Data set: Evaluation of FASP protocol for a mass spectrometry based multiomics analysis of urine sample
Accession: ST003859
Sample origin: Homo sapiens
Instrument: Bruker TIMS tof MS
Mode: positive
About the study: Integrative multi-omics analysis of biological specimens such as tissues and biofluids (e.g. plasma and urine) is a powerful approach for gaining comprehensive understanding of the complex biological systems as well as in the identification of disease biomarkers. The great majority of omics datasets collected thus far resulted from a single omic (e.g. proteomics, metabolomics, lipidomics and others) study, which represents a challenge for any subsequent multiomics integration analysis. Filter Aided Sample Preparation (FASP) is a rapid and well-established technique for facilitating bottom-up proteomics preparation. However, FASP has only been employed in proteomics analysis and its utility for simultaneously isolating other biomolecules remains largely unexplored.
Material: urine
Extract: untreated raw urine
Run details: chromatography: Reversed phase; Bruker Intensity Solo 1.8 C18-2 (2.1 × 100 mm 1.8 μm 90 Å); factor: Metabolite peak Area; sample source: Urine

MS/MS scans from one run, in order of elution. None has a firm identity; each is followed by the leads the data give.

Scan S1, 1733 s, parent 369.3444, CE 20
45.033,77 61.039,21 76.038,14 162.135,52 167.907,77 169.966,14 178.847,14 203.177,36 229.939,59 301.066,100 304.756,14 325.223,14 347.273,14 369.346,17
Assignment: Small ions: 76.038 C2H6NO2+, 45.033 C2H5O+.

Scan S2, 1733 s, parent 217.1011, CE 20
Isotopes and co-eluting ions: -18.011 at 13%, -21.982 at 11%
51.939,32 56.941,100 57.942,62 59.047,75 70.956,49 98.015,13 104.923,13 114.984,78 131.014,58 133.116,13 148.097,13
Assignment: Likely inorganic or metal-containing ion. A better scan would help confirm this.

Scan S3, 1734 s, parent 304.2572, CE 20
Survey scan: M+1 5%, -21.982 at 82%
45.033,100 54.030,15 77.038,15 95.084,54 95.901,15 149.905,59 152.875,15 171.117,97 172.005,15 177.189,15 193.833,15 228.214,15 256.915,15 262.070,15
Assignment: Ion formula probably C18H35NNaO+. This ion alone may not settle the call. Some main peaks are unassigned, so the spectrum may be mixed.

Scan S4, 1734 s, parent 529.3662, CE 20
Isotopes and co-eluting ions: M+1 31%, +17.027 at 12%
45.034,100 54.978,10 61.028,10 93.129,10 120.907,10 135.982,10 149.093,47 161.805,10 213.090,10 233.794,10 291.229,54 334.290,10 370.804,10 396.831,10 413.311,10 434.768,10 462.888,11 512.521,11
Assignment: Small ions: 61.028 C2H5O2+, 45.034 C2H5O+.

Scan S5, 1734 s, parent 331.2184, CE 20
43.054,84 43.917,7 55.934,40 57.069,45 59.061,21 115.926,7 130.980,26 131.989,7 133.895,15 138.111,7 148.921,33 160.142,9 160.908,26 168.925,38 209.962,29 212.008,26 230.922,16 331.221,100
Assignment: Small ions: 59.061 C2H7N2+, 57.069 C4H9+, 43.054 C3H7+.

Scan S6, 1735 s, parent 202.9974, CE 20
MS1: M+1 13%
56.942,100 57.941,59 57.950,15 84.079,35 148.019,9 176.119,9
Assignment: Likely inorganic or metal-containing ion.

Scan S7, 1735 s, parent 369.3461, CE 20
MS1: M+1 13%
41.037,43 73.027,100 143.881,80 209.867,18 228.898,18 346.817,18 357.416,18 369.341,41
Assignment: Small ions: 73.027 C3H5O2+, 41.037 C3H5+.

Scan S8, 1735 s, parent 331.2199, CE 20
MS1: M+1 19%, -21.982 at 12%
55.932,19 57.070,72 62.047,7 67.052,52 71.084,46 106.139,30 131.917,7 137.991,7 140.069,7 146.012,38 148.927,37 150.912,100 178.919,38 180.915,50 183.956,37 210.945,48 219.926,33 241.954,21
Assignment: Ion formula probably C16H31N2O5+. The call may need more than this one scan. Some main peaks are unassigned, so the spectrum may be mixed.
